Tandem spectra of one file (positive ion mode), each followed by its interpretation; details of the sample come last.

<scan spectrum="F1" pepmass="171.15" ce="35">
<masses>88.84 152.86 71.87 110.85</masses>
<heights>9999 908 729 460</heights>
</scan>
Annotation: Best ion formula, uncertain: C9H19N2O+. This spectrum alone may not be enough to confirm it. It comes off at 37.1 min.

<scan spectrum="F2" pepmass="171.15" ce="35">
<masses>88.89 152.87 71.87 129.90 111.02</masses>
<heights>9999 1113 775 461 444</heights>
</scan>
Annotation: Best ion formula, uncertain: C9H19N2O+. This spectrum alone may not be enough to confirm it. It comes off at 37.3 min.

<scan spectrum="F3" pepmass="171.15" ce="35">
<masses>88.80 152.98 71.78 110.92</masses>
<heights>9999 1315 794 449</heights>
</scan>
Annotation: Best ion formula, uncertain: C9H19N2O+. This spectrum alone may not be enough to confirm it. It comes off at 36.7 min.

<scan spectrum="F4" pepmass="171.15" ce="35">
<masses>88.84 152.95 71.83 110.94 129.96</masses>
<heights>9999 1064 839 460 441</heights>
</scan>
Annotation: Best ion formula, uncertain: C9H19N2O+. This spectrum alone may not be enough to confirm it. It comes off at 36.9 min.

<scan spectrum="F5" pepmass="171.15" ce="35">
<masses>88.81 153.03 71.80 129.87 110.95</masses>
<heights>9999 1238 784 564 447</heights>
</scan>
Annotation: Best ion formula, uncertain: C9H19N2O+. This spectrum alone may not be enough to confirm it. It comes off at 37.2 min.

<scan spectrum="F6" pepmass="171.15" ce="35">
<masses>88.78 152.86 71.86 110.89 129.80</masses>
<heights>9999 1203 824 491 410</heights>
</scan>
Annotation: Best ion formula, uncertain: C9H19N2O+. This spectrum alone may not be enough to confirm it. It comes off at 37.4 min.

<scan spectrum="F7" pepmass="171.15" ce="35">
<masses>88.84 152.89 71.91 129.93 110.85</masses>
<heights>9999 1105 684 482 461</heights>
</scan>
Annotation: Best ion formula, uncertain: C9H19N2O+. This spectrum alone may not be enough to confirm it. It comes off at 36.8 min.

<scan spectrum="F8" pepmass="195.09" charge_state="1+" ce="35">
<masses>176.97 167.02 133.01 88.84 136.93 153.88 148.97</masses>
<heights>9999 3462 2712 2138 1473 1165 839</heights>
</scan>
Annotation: Best ion formula, uncertain: C8H11N4O2+. This spectrum alone may not be enough to confirm it. It comes off at 37.5 min.

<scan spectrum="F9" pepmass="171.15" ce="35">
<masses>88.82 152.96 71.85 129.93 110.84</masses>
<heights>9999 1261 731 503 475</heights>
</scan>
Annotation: Best ion formula, uncertain: C9H19N2O+. This spectrum alone may not be enough to confirm it. It comes off at 37.4 min.

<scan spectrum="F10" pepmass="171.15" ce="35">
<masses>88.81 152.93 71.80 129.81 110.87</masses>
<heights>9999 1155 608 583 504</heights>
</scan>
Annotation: Best ion formula, uncertain: C9H19N2O+. This spectrum alone may not be enough to confirm it. It comes off at 36.9 min.

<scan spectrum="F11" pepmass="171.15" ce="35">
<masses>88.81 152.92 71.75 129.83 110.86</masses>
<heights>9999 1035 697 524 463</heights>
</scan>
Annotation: Best ion formula, uncertain: C9H19N2O+. This spectrum alone may not be enough to confirm it. It comes off at 36.8 min.

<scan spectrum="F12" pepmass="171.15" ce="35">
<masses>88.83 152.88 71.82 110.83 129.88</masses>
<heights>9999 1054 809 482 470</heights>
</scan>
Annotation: Best ion formula, uncertain: C9H19N2O+. This spectrum alone may not be enough to confirm it. It comes off at 37.1 min.

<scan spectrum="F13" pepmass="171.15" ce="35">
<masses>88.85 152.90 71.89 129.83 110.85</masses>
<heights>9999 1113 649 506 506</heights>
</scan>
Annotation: Best ion formula, uncertain: C9H19N2O+. This spectrum alone may not be enough to confirm it. It comes off at 36.7 min.

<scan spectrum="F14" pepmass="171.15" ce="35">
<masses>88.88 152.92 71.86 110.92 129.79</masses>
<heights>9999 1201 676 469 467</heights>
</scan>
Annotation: Best ion formula, uncertain: C9H19N2O+. This spectrum alone may not be enough to confirm it. It comes off at 37.2 min.

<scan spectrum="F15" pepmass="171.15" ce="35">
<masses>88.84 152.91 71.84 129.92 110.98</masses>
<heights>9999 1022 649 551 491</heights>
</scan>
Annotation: Best ion formula, uncertain: C9H19N2O+. This spectrum alone may not be enough to confirm it. It comes off at 37.1 min.

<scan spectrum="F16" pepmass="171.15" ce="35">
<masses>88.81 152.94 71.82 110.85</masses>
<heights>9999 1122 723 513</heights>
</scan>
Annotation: Best ion formula, uncertain: C9H19N2O+. This spectrum alone may not be enough to confirm it. It comes off at 37.0 min.

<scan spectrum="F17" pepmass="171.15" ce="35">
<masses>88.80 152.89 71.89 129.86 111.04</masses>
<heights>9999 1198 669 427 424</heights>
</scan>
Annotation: Best ion formula, uncertain: C9H19N2O+. This spectrum alone may not be enough to confirm it. It comes off at 37.0 min.

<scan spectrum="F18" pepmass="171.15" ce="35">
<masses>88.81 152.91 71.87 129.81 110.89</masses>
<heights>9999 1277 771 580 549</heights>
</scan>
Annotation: Best ion formula, uncertain: C9H19N2O+. This spectrum alone may not be enough to confirm it. It comes off at 37.3 min.

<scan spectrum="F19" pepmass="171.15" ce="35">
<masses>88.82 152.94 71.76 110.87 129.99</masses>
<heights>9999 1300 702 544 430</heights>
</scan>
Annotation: Best ion formula, uncertain: C9H19N2O+. This spectrum alone may not be enough to confirm it. It comes off at 37.5 min.

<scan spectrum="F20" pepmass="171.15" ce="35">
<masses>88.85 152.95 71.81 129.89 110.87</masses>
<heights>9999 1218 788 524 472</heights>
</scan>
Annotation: Best ion formula, uncertain: C9H19N2O+. This spectrum alone may not be enough to confirm it. It comes off at 37.2 min.

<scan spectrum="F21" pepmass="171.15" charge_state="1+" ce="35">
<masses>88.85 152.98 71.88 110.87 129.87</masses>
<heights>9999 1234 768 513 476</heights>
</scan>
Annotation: Best ion formula, uncertain: C9H19N2O+. This spectrum alone may not be enough to confirm it. It comes off at 36.7 min.

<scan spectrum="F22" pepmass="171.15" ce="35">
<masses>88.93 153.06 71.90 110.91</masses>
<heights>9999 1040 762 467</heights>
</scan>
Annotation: Best ion formula, uncertain: C9H19N2O+. This spectrum alone may not be enough to confirm it. It comes off at 37.4 min.

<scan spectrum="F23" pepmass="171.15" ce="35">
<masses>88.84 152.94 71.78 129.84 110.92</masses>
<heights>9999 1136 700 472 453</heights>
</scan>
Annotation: Best ion formula, uncertain: C9H19N2O+. This spectrum alone may not be enough to confirm it. It comes off at 37.3 min.

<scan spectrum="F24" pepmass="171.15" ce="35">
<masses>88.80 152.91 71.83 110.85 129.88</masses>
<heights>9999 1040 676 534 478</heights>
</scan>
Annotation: Best ion formula, uncertain: C9H19N2O+. This spectrum alone may not be enough to confirm it. It comes off at 37.0 min.

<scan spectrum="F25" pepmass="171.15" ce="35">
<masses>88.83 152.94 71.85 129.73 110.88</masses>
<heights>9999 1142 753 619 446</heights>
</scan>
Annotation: Best ion formula, uncertain: C9H19N2O+. This spectrum alone may not be enough to confirm it. It comes off at 36.9 min.

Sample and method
Species named by the depositors: Solanum lycopersicum
MS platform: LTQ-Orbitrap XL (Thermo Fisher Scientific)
Run details: dev stage: stage 2 fruit; isolate: KTP001; organism: Solanum lycopersicum; tissue: fruit
Data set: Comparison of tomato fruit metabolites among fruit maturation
